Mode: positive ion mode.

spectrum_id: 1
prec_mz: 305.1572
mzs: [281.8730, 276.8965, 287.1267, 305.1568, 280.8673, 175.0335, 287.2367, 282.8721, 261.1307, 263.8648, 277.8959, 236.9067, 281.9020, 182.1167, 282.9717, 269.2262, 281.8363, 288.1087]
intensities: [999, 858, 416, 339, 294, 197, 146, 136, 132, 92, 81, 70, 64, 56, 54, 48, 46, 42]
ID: Tentative composition C12H26NaO7+. Some main peaks are unassigned, so the spectrum may be mixed. CE 35.

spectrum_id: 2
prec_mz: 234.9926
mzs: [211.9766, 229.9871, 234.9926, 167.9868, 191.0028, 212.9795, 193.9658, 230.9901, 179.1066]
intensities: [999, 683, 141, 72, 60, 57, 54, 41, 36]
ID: Reads as inorganic or metal-containing ion. (p = 0.80). CE 35.

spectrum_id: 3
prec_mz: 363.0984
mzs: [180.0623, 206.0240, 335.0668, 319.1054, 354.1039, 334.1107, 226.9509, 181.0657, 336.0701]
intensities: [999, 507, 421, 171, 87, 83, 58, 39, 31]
label: ["C7H11NNaO3+", "C8H9NNaO2S+", "C13H16N2NaO5S+", null, null, null, null, null, null]
ID: C15H20N2NaO5S+; most likely C15H20N2O5S as [M+Na]+. No structure assigned. (p = 0.82). CE 35.

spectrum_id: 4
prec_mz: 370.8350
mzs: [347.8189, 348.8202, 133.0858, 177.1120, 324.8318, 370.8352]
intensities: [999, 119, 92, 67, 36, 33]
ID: Reads as inorganic or metal-containing ion. (p = 0.80). CE 35.

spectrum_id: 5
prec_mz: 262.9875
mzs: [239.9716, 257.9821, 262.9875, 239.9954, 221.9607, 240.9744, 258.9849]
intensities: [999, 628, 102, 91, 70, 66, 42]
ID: Reads as inorganic or metal-containing ion. (p = 0.65). CE 35.

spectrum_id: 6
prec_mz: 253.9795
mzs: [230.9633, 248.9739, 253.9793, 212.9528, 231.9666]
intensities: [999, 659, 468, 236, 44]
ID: Reads as inorganic or metal-containing ion. (p = 0.80). CE 35.

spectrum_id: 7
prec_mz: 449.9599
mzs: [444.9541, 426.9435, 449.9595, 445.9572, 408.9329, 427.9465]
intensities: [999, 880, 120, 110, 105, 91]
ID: Reads as inorganic or metal-containing ion. (p = 0.80). CE 35.

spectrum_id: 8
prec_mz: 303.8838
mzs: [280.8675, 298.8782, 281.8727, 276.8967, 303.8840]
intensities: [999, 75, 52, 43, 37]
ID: Reads as inorganic or metal-containing ion. (p = 0.80). CE 35.

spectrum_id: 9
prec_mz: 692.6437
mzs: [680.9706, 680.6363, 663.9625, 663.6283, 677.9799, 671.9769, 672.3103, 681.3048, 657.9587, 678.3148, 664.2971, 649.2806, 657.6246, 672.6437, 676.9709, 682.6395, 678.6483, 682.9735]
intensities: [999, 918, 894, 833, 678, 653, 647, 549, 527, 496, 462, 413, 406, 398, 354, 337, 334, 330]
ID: Reads as inorganic or metal-containing ion. (p = 0.65). CE 35.

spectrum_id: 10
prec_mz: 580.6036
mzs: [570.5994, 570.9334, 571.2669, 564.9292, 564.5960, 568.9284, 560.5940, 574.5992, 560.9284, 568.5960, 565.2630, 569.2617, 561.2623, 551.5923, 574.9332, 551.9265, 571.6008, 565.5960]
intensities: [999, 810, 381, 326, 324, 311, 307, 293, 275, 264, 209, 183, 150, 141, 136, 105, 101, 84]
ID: Reads as inorganic or metal-containing ion. (p = 0.65). CE 35.

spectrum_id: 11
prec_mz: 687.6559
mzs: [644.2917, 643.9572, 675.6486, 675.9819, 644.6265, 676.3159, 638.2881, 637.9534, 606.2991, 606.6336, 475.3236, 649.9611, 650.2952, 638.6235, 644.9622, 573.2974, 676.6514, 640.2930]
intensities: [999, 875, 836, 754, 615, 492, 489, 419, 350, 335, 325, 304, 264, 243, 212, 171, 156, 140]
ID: Reads as inorganic or metal-containing ion. (p = 0.65). CE 35.

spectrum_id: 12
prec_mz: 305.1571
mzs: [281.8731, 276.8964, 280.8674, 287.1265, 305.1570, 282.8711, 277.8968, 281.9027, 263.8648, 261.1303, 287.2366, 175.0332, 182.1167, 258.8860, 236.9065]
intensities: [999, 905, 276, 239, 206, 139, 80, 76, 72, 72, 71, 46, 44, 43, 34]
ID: Tentative composition C12H26NaO7+. Some main peaks are unassigned, so the spectrum may be mixed. CE 35.

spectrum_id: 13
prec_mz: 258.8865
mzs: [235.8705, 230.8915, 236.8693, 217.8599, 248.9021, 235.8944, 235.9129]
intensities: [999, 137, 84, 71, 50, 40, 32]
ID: Reads as inorganic or metal-containing ion. (p = 0.80). CE 35.

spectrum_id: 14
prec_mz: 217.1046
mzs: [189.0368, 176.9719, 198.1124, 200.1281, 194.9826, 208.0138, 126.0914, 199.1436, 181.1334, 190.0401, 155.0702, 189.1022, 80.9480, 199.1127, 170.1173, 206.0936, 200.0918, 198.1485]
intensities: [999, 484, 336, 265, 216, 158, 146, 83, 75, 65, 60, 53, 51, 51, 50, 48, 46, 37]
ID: Tentative composition C10H17O5+. The call may need more than this one scan. Some main peaks are unassigned, so the spectrum may be mixed. CE 35.

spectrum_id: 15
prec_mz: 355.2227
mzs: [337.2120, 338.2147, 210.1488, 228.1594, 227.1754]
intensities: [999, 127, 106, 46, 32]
label: ["C18H29N2O4+", null, "C12H20NO2+", "C12H22NO3+", null]
ID: Tentative composition C18H31N2O5+. (p = 0.81). CE 35.

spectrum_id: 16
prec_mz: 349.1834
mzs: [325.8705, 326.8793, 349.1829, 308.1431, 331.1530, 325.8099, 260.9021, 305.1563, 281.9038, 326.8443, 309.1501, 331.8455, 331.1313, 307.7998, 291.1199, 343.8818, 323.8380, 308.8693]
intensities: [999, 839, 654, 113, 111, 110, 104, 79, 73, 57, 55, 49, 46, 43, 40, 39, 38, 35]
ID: Tentative composition C14H30NaO8+. Some main peaks are unassigned, so the spectrum may be mixed. CE 35.

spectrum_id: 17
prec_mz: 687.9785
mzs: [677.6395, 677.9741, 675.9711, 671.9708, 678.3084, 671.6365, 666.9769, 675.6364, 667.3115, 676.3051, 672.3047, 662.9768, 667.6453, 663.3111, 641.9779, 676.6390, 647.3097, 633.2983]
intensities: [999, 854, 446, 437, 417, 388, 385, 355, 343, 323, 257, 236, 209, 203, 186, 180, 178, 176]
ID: Reads as inorganic or metal-containing ion. (p = 0.65). CE 35.

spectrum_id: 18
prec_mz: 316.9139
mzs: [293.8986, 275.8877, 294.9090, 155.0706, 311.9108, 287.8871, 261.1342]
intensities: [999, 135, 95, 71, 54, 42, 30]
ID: Reads as inorganic or metal-containing ion. (p = 0.80). CE 35.

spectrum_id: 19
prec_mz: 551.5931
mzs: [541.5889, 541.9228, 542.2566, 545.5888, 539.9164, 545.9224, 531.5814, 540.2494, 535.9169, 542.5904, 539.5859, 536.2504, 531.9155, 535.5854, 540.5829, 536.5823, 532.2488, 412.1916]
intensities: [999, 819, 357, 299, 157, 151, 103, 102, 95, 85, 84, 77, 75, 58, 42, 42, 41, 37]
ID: Reads as inorganic or metal-containing ion. (p = 0.80). CE 35.

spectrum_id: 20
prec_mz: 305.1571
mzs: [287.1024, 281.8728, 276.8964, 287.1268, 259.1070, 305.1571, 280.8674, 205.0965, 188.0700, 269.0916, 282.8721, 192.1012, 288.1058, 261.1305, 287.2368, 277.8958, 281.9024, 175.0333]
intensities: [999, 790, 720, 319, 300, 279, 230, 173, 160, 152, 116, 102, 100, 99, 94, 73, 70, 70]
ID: Tentative composition C12H26NaO7+. Some main peaks are unassigned, so the spectrum may be mixed. CE 35.

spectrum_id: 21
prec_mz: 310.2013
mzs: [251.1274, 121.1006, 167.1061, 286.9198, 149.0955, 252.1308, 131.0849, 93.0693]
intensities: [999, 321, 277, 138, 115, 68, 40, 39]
label: ["C14H19O4+", "C9H13+", "C10H15O2+", null, "C10H13O+", null, null, null]
ID: Tentative composition C17H28NO4+. Class: Fatty Acyls. (p = 0.75). CE 35.

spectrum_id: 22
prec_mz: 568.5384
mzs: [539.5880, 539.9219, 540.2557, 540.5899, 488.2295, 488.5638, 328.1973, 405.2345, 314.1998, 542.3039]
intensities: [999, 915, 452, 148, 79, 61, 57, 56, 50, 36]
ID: Reads as inorganic or metal-containing ion. (p = 0.80). CE 35.

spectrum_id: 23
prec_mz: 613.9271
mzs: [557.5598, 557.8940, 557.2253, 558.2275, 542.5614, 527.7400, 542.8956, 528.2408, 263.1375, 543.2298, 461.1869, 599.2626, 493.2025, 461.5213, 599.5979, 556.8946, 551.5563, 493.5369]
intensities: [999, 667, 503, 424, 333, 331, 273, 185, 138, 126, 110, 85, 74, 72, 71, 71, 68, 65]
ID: Reads as inorganic or metal-containing ion. (p = 0.80). CE 35.

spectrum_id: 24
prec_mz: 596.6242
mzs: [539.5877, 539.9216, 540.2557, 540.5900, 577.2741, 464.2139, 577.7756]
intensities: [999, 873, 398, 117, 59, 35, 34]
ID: Reads as inorganic or metal-containing ion. (p = 0.65). CE 35.

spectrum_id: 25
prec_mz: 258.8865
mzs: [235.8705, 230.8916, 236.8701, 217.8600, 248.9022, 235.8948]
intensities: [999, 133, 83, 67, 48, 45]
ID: Reads as inorganic or metal-containing ion. (p = 0.80). CE 35.
